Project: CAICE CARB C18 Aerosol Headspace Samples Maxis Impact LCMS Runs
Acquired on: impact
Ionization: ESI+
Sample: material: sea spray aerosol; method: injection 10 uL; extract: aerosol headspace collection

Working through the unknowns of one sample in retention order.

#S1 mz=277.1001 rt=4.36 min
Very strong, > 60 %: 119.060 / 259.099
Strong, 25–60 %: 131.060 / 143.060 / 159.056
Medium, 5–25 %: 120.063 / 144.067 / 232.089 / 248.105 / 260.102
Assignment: Likely calcium adduct ion: CaC16H17N2+.

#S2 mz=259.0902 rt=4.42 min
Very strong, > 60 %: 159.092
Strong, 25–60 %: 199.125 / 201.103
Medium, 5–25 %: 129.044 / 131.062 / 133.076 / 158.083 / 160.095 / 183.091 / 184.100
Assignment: Candidate ion formulas, none certain: C14H15N2OS+ (74% of fragment height). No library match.

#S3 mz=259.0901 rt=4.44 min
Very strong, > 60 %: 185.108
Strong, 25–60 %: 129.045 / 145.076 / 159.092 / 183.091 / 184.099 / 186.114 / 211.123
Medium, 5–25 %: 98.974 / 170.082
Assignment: Candidate ion formulas, none certain: C14H15N2OS+ (79% of fragment height). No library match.

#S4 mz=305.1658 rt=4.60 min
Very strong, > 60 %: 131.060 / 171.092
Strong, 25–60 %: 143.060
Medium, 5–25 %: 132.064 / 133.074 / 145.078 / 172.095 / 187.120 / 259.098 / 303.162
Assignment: Ion formula probably C20H21N2O+.
Structure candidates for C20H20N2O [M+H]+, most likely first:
- 1-prop-2-enyl-2-[(2-prop-2-enylphenoxy)methyl]benzimidazole, C=CCc1ccccc1OCc1nc2ccccc2n1CC=C: 0.20
- none of these: 0.80
Fragment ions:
- 133.074 C8H9N2+
- 143.060 C9H7N2+
- 171.092 C11H11N2+

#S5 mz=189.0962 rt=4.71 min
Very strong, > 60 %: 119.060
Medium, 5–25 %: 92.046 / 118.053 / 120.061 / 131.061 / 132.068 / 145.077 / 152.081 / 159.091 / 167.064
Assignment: Candidate ion formulas, none certain: C6H13N4O3+ (27% of fragment height). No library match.

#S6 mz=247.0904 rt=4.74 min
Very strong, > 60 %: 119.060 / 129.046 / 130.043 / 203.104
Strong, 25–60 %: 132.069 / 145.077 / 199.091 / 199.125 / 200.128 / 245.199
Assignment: Candidate ion formulas, none certain: C13H15N2OS+ (62% of fragment height). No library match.

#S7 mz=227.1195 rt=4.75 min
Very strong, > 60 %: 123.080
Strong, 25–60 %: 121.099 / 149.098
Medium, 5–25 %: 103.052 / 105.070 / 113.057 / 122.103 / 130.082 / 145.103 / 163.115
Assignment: Ion formula probably C14H15N2O+. This spectrum alone may not be enough to confirm it.
Fragment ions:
- 105.070 C8H9+
- 123.080 C8H11O+
- 145.103 C11H13+ (C3H2N2O lost)
- 149.098 C10H13O+ (C4H2N2 lost)

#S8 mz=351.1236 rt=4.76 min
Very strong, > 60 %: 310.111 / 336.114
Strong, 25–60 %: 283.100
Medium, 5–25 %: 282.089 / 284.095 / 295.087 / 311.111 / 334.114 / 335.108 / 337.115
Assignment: Candidate ion formulas, none certain: C17H21FN2O3P+ (86% of fragment height). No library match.
